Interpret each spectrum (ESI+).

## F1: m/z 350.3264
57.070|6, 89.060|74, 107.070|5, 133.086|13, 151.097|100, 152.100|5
Tentatively 2-[2-(2-tridecoxyethoxy)ethoxy]ethanol, CCCCCCCCCCCCCOCCOCCOCCO or a related isomer (C19H40O4, [M+NH4]+). Likely class: Organooxygen compounds. Confidence 0.57. Retention time: 6.4 min.
Assigned peaks: 57.070 C4H9+; 107.070 C4H11O3+; 151.097 C6H15O4+
Candidates for C19H40O4 [M+NH4]+, with the chance of each: 2-[2-(2-tridecoxyethoxy)ethoxy]ethanol, CCCCCCCCCCCCCOCCOCCOCCO 0.57; 2-[2-[2-(11-methyldodecoxy)ethoxy]ethoxy]ethanol, CC(C)CCCCCCCCCCOCCOCCOCCO 0.07; other 0.36

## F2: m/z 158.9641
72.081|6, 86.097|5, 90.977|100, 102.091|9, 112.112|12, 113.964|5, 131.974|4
No confident formula. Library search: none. Retention time: 6.3 min.

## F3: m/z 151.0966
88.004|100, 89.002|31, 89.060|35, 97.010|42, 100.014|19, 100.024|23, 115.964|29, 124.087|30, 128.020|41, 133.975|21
Tentative composition C6H15O4+. Much of the strong signal is not assigned to this ion. Retention time: 6.3 min.

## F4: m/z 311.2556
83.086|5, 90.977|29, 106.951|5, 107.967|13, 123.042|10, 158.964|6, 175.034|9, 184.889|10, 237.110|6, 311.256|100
The ion is C17H36NaO3+. Another ion of the same compound would help confirm this. Retention time: 6.4 min.

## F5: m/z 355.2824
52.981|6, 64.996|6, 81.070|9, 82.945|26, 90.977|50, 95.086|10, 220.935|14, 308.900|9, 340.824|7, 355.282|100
The ion is C19H40NaO4+. Another ion of the same compound would help confirm this. Retention time: 6.4 min.

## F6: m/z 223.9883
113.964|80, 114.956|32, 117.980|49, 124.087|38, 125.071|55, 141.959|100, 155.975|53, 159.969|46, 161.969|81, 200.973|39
Likely inorganic or metal-containing ion. Confidence 0.80. Retention time: 6.4 min.

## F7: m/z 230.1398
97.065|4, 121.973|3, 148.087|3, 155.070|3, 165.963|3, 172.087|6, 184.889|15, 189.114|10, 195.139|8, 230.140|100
Tentative composition C12H16N5+. This spectrum alone may not be enough to confirm it. Retention time: 6.4 min.

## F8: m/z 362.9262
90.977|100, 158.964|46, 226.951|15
Likely salt cluster ion: C5H5O10Na6+. Confidence 0.94. Retention time: 6.4 min.

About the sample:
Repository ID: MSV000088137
